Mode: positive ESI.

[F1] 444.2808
above 30% of base peak | 89.060 [C4H9O2+],133.086 [C6H13O3+],127.076 [C7H11O2+]
5-30% | 409.244 [C19H37O9+ (loss of H2O + NH3)],177.112 [C8H17O4+],87.044 [C4H7O2+],101.060 [C5H9O2+],221.139 [C10H21O5+]
below 5% | 83.049 [C5H7O+],131.071 [C6H11O3+],309.190,233.138
ID: C19H42NO10+; most likely C19H38O10 as [M+NH4]+. No structure assigned. Elutes at 290 s.

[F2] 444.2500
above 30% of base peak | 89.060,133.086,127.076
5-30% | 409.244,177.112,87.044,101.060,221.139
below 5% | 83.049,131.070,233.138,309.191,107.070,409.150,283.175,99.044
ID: Small ions: 133.086 C6H13O3+, 127.076 C7H11O2+, 101.060 C5H9O2+, 89.060 C4H9O2+, 87.044 C4H7O2+. Commonly read as 133.086 (polyethylene glycol unit), 89.060 (polyethylene glycol unit), though other structures fit. Formula: undetermined. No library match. Elutes at 290 s.

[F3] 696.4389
above 30% of base peak | 89.060 [C4H9O2+],133.086 [C6H13O3+]
5-30% | 177.112 [C8H17O4+],87.044 [C4H7O2+],131.070 [C6H11O3+]
below 5% | 175.097,221.139,679.411,107.070,447.347,117.091
ID: Likely HO-PEG15-OH, OCCOCCOCCOCCOCCOCCOCCOCCOCCOCCOCCOCCOCCOCCOCCO (C30H62O16, [M+NH4]+). Elutes at 292 s.
Structure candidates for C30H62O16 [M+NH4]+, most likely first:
HO-PEG15-OH, OCCOCCOCCOCCOCCOCCOCCOCCOCCOCCOCCOCCOCCOCCOCCO, p=89%
none of these, p=11%

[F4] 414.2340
above 30% of base peak | 117.055 [C5H9O3+]
5-30% | 379.139,333.134,361.128,397.148,351.145,161.081 [C7H13O4+],315.123,361.166,287.128,379.178,89.060 [C4H9O2+],319.118,273.113,301.108,315.160,305.138,159.066 [C7H11O4+],127.076 [C7H11O2+],365.122,133.086 [C6H13O3+]
below 5% | 291.123,337.129,141.055 [C7H9O3+],333.170,343.122,347.113,343.153,141.091 [C8H13O2+],255.101,245.117,99.044 [C5H7O2+],259.133,269.117,203.107,301.144
ID: C17H36NO10+; most likely C17H32O10 as [M+NH4]+. No structure assigned. A better scan would help confirm this. Elutes at 293 s.

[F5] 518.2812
above 30% of base peak | 117.055 [C5H9O3+],103.039 [C4H7O3+],127.076 [C7H11O2+]
5-30% | 89.060 [C4H9O2+],133.086 [C6H13O3+],157.086 [C8H13O3+],161.081 [C7H13O4+],87.044 [C4H7O2+],483.281,113.060 [C6H9O2+],201.112 [C10H17O4+],103.075 [C5H11O2+],147.065 [C6H11O4+]
below 5% | 239.149 [C10H23O6+],177.112 [C8H17O4+],131.070 [C6H11O3+],307.175,147.102,263.149,129.091,439.255,351.202,175.097,85.065,191.092,245.139,447.347,235.117,249.134
ID: Tentatively COC(=O)COCCOCCOCCOCCOCCOCCOCCOCCOCC(=O)O (C21H40O13, [M+NH4]+). Class: Carboxylic acids and derivatives. Elutes at 293 s.
Structure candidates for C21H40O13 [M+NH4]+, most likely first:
COC(=O)COCCOCCOCCOCCOCCOCCOCCOCCOCC(=O)O, p=65%
none of these, p=35%

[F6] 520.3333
above 30% of base peak | 87.044 [C4H7O2+]
5-30% | 89.060 [C4H9O2+],113.060 [C6H9O2+],133.086 [C6H13O3+],131.070 [C6H11O3+],175.097 [C8H15O4+],95.049 [C6H7O+],157.086 [C8H13O3+],177.112 [C8H17O4+]
below 5% | 219.122,117.091,447.347,439.253,201.112
ID: Likely undecaethylene glycol, OCCOCCOCCOCCOCCOCCOCCOCCOCCOCCOCCO (C22H46O12, [M+NH4]+). Class: Organooxygen compounds. Elutes at 296 s.
Structure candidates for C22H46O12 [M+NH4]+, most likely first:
undecaethylene glycol, OCCOCCOCCOCCOCCOCCOCCOCCOCCOCCOCCO, p=71%
none of these, p=29%

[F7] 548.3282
above 30% of base peak | 117.055 [C5H9O3+],89.060 [C4H9O2+]
5-30% | 133.086 [C6H13O3+],161.081 [C7H13O4+],177.112 [C8H17O4+]
below 5% | 87.044 [C4H7O2+],531.301
ID: Likely COC(=O)COCCOCCOCCOCCOCCOCCOCCOCCOCCOCCO (C23H46O13, [M+NH4]+). Elutes at 297 s.
Structure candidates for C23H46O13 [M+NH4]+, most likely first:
COC(=O)COCCOCCOCCOCCOCCOCCOCCOCCOCCOCCO, p=73%
O=C(O)CCOCCOCCOCCOCCOCCOCCOCCOCCOCCOCCO, p=4%
none of these, p=23%

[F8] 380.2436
above 30% of base peak | 89.060,133.086
5-30% | 380.245 [precursor],177.112,90.063,80.055,134.089,102.068,87.044 [C4H7O2+],124.081,178.116
below 5% | 155.099,363.143,362.161,221.139,146.094,345.134,283.175,199.126,164.105,131.071,107.070
ID: Best ion formula, uncertain: C21H34NO5+. Elutes at 298 s.

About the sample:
Source given for the study: environmental samples
Acquired on: Q Exactive
Preparation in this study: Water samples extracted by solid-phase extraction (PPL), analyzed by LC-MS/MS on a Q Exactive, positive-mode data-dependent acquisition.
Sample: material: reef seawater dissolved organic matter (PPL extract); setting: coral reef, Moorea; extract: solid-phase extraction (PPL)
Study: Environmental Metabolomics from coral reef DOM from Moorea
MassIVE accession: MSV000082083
